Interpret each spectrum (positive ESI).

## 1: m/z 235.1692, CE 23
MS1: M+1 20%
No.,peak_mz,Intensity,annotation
1,179.1057,10,C11H15O2+ (C4H8 lost)
2,189.1633,9,C14H21+ (CH2O2 lost)
3,217.1220,9,
4,217.1582,12,C15H21O+ (H2O lost)
5,235.1691,999,C15H23O2+ (precursor)
Result: Likely formula C15H22O2 ([M+H]+, ion C15H23O2+). Estimated probability 0.72. tR 104 s.
Ranked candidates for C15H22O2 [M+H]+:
  C=C1CCCC(C)(C)C12CC=C(C(=O)O)CC2 (23%)
  Lychnophoric acid, C=C1CCC=C(C(=O)O)CCC2C1CC2(C)C (6%)
  something else (71%)

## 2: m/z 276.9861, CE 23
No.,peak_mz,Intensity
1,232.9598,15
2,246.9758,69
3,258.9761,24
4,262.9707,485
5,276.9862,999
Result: Likely inorganic or metal-containing ion. Estimated probability 0.80. tR 105 s.

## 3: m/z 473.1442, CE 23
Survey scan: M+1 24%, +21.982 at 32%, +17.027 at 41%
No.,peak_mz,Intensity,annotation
1,193.0496,9,C10H9O4+
2,385.0914,36,C20H17O8+ (C4H8O2 lost)
3,403.1023,19,C20H19O9+ (C4H6O lost)
4,426.9490,17,
5,429.1180,124,C22H21O9+ (C2H4O lost)
6,429.1556,9,
7,447.0173,5,
8,473.1440,999,C24H25O10+ (precursor)
Result: Tentatively O=C1OCCOCCOC(=O)c2cccc(c2)C(=O)OCCOCCOC(=O)c2cccc1c2 or a related isomer (C24H24O10, [M+H]+). Estimated probability 0.52. tR 105 s.
Ranked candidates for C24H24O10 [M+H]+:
  O=C1OCCOCCOC(=O)c2ccc(cc2)C(=O)OCCOCCOC(=O)c2ccc1cc2 (30%)
  O=C1OCCOCCOC(=O)c2cccc(c2)C(=O)OCCOCCOC(=O)c2cccc1c2 (26%)
  O=C1OCCOCCOC(=O)c2ccccc2C(=O)OCCOCCOC(=O)c2ccccc21 (5%)
  something else (39%)

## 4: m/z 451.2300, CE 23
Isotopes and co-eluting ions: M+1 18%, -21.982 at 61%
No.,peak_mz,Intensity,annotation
1,116.1229,11,
2,121.1271,11,
3,183.0626,83,C7H12NaO4+
4,214.0810,37,
5,346.9724,13,
6,377.1574,20,C18H26NaO7+ (C4H10O lost)
7,394.1157,12,
8,395.1678,19,C18H28NaO8+ (C4H8 lost)
9,418.2324,152,
10,451.2299,999,C22H36NaO8+ (precursor)
Result: Tentative composition C22H36NaO8+. Estimated probability 0.56. tR 106 s.

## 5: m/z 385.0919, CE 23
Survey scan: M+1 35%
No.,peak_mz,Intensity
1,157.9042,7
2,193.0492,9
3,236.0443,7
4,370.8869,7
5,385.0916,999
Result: Tentative composition C20H17O8+. A better scan would help confirm this. tR 106 s.

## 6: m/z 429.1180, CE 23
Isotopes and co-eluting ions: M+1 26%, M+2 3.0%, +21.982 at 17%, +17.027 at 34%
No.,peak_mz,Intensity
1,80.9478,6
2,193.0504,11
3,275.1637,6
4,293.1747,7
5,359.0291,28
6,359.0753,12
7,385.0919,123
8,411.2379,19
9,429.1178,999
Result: Likely siloxane background ion. A better scan would help confirm this. Estimated probability 0.93. tR 106 s.

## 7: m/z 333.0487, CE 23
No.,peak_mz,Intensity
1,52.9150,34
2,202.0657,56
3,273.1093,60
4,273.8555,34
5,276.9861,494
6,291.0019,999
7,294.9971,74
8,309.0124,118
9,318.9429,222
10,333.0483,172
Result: Tentative formulas, best first: C11H14N2O8P+ (score 0.12, explains 47%). Mass differences fit C3H6 to 291.0019, C4H8 to 276.9861. tR 107 s.

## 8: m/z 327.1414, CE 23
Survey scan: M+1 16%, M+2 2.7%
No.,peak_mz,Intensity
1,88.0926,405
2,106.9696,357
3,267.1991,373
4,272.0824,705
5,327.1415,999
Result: Composition C14H24NaO7+; not identified further. A better scan would help confirm this. Much of the strong signal is not assigned to this ion. tR 107 s.

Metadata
Source: Homo sapiens
Mass spectrometer: Thermo Orbitrap Exploris 240
Study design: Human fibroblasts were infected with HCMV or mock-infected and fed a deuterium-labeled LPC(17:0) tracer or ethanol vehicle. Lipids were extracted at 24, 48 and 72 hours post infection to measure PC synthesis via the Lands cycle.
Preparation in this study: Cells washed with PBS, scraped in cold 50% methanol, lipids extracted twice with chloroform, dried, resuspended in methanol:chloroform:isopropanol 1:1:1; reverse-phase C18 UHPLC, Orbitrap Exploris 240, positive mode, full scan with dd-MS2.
Treatment: HCMV infection (TB40/E-GFP)
Strain: HFF-hTERT fibroblasts
Time: 24 hours post infection
Material: cultured fibroblast cells
Data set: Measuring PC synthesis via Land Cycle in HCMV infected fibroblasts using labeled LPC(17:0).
